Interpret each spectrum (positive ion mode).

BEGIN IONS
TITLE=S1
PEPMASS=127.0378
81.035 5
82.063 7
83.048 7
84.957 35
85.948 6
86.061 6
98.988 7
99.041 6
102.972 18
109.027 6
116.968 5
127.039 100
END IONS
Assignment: Likely inorganic or metal-containing ion. This scan alone may not settle the call. Retention 0.6 min.

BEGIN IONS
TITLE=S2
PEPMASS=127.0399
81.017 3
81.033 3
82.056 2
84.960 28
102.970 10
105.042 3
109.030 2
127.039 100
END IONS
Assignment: Likely inorganic or metal-containing ion. Retention 0.6 min.

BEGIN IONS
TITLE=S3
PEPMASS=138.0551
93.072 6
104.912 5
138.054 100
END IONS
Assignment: Ion formula C7H8NO2+; adduct and structure open. This scan alone may not settle the call. Retention 0.7 min.

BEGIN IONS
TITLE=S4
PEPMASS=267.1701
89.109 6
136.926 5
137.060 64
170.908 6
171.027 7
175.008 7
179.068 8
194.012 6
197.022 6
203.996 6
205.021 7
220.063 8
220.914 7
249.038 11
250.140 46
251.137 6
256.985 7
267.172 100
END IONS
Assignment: Likely formula C14H22N2O3 ([M+H]+, ion C14H23N2O3+). Retention 0.9 min.

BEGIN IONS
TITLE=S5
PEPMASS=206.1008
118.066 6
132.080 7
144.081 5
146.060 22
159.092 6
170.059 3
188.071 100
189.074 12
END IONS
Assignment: Fragments with one fitting formula: 144.081 C10H10N+. Retention 0.9 min.

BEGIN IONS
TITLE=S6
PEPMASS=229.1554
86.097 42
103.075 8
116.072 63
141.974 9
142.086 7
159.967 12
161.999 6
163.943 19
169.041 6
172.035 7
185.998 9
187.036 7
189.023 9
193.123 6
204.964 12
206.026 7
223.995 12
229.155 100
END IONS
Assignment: Ion formula C11H21N2O3+; adduct and structure open. This scan alone may not settle the call. Retention 1.1 min.

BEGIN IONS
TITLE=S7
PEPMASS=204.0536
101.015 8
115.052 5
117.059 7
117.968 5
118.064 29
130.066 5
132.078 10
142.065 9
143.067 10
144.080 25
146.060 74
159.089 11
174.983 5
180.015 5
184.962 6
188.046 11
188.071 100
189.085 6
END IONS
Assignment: Likely calcium adduct ion: CaC6H14NO4+. Retention 1.1 min.

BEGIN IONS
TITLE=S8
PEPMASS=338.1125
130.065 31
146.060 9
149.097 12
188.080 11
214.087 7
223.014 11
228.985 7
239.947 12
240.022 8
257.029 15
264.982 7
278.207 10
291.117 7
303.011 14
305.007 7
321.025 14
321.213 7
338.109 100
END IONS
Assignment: Fragments with one fitting formula: 149.097 C10H13O+, 130.065 C9H8N+. Commonly read as 130.065 (indole methylene), though other structures fit. Retention 1.1 min.

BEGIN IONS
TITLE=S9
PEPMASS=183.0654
79.057 4
97.969 8
103.038 4
107.089 5
109.063 4
113.965 16
123.041 23
124.046 5
131.975 8
136.948 5
137.059 59 C8H9O2+ loss of CH2O2
141.959 7
159.974 17
162.032 4
165.055 100 C9H9O3+ loss of H2O
166.058 11
171.033 4
183.067 10
END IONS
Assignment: Likely formula C9H10O4 ([M+H]+, ion C9H11O4+). This scan alone may not settle the call. Retention 1.1 min.
Ranked candidates for C9H10O4 [M+H]+: 3,5-Dihydroxyphenylpropionoic acid, O=C(O)CCc1cc(O)cc(O)c1 0.23; Dihydrocaffeic acid, O=C(O)CCc1ccc(O)c(O)c1 0.17; 4-Hydroxyphenyllactic acid, CC(O)(C(=O)O)c1ccc(O)cc1 0.06; O=C(O)CCc1ccc(O)cc1O 0.04; something else 0.50

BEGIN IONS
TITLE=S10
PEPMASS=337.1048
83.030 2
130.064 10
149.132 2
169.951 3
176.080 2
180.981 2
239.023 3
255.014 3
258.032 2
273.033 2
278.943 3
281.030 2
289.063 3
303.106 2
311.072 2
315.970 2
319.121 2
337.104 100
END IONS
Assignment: Ion formula C18H18NaO5+; adduct and structure open. Another ion of the same compound would help confirm this. Retention 1.1 min.

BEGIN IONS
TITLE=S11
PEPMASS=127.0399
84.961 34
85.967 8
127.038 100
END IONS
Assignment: Tentative composition C6H7O3+. Retention 1.2 min.

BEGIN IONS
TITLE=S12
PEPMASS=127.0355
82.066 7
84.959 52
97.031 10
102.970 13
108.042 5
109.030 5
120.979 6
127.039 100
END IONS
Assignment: Likely inorganic or metal-containing ion. Retention 1.2 min.

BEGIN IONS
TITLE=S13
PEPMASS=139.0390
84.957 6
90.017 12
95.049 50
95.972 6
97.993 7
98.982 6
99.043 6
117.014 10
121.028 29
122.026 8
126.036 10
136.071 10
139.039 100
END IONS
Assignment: Likely formula C7H6O3 ([M+H]+, ion C7H7O3+). Retention 1.3 min.

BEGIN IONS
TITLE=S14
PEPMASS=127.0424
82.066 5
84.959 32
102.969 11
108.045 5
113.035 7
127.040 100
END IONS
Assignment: Likely inorganic or metal-containing ion. This scan alone may not settle the call. Retention 1.3 min.

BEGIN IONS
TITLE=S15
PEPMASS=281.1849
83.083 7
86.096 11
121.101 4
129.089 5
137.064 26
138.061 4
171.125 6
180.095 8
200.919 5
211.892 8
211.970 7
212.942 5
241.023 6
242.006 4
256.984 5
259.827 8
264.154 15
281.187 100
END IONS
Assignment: Tentative composition C15H25N2O3+. This scan alone may not settle the call. Retention 1.4 min.

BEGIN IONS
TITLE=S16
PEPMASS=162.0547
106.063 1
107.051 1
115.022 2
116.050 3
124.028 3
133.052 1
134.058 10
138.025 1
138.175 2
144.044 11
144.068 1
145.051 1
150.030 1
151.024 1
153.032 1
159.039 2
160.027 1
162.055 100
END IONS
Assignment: Ion formula C9H8NO2+; adduct and structure open. Possibly formed in the source. Retention 1.5 min.

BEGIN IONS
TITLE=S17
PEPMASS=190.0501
85.099 3
116.053 5
134.061 4 C8H8NO+ loss of C2O2
144.046 8
148.037 13
162.056 100 C9H8NO2+ loss of CO
163.058 5
164.064 3
190.047 13
END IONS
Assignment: Likely formula C10H7NO3 ([M+H]+, ion C10H8NO3+). This scan alone may not settle the call. Retention 1.6 min.
Ranked candidates for C10H7NO3 [M+H]+: Kynurenic acid, O=C(O)c1cc(=O)c2ccccc2[nH]1 0.12; something else 0.88

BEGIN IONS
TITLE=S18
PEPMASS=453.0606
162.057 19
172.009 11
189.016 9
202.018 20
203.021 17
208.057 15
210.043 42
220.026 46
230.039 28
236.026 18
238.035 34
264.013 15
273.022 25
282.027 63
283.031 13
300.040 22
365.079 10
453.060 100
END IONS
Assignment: Formula candidates: C18H17N2O10S+, score 0.58. Top candidate: [M+H]+ of C18H16N2O10S. If C18H17N2O10S+: fragments: 365.079 C16H17N2O6S+, 282.027 C8H12NO8S+, 273.022 C14H9O4S+, 264.013 C11H6NO7+, 238.035 C10H8NO6+, 202.018 C7H8NO4S+, 172.009 C2H6NO8+. Retention 1.6 min.

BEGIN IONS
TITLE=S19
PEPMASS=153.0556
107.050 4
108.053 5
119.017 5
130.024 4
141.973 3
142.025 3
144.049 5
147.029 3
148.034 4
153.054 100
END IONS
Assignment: Tentative composition C8H9O3+. This scan alone may not settle the call. Retention 1.7 min.

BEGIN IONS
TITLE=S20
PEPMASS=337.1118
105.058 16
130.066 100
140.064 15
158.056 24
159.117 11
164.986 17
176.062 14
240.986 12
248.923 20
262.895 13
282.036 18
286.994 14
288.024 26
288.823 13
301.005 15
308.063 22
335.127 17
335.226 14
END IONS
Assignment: Fragments with one fitting formula: 159.117 C12H15+, 130.066 C9H8N+. Commonly read as 130.066 (indole methylene), though other structures fit. Retention 1.7 min.

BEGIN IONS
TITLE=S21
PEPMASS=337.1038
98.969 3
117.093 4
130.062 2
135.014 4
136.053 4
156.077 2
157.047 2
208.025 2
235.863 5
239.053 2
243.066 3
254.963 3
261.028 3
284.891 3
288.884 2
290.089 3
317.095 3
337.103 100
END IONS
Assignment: Tentative composition C18H18NaO5+. Another ion of the same compound would help confirm this. Retention 1.8 min.

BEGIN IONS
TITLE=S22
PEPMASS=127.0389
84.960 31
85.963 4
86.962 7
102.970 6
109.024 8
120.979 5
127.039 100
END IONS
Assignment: Tentative composition C6H7O3+. This scan alone may not settle the call. Retention 1.8 min.

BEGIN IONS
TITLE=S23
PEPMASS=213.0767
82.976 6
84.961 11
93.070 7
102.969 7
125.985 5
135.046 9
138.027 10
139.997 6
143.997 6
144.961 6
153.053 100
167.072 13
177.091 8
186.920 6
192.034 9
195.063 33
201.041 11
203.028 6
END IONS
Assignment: Tentative composition C10H13O5+. This scan alone may not settle the call. Retention 1.9 min.

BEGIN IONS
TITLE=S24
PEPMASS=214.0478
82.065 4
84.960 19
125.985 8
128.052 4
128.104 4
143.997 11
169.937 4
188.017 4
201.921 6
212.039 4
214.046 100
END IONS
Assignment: Ion formula C10H9NNaO3+; adduct and structure open. Another ion of the same compound would help confirm this. Retention 2.1 min.

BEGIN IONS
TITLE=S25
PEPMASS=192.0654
128.049 6 C9H6N+ loss of CH2O2 + H2O
132.045 4
146.060 100 C9H8NO+ loss of CH2O2
147.063 8
174.055 34 C10H8NO2+ loss of H2O
175.058 3
192.065 21 C10H10NO3+ precursor
END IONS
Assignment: Likely (2-oxo-2,3-dihydro-1H-indol-3-yl)acetic acid, O=C(O)CC1C(O)=Nc2ccccc21 (C10H9NO3, [M+H]+). Retention 2.2 min.
Ranked candidates for C10H9NO3 [M+H]+: (2-oxo-2,3-dihydro-1H-indol-3-yl)acetic acid, O=C(O)CC1C(O)=Nc2ccccc21 0.78; 4-hydroxy-1,2-dihydroquinoline-2-carboxylic acid, O=C(O)C1C=C(O)c2ccccc2N1 0.03; something else 0.19

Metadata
Organism or sample type: Homo sapiens
Instrument: impact
Study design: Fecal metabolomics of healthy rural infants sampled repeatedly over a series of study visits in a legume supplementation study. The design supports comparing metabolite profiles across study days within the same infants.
Time: day 6
Extract: ethanol-water (9:1)
Method: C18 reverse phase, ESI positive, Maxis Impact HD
Material: feces
Clinical group: healthy
Study: Malawi Legume Study
